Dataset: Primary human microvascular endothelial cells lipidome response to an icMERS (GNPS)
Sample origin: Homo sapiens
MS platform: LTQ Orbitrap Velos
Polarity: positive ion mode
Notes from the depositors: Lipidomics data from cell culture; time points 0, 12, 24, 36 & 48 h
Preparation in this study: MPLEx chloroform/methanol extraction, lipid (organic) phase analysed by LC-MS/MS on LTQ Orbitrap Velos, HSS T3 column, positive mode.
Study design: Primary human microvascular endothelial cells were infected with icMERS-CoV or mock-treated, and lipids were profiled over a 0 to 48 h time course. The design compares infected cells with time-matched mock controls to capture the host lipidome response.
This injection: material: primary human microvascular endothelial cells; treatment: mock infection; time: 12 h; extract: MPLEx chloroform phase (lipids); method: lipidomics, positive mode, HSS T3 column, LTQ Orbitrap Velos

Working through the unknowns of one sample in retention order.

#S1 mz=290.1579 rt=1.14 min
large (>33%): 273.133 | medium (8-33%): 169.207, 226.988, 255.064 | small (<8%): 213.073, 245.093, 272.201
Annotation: Candidate ion formulas, none certain: C13H24NO6+ 0.18. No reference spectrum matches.

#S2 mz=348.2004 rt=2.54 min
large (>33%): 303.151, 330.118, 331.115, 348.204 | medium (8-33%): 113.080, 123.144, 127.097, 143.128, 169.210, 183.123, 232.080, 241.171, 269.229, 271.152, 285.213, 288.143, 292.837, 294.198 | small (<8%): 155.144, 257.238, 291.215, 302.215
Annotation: Small ions: 143.128 C6H15N4+, 127.097 C5H11N4+. Formula: undetermined. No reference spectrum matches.

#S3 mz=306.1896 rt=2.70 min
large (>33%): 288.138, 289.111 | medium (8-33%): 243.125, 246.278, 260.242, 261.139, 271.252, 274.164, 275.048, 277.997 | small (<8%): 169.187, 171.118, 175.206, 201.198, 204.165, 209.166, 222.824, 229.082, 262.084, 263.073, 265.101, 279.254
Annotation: Tentative composition C14H28NO6+. This ion alone may not settle the call. Much of the strong signal is not assigned to this ion.
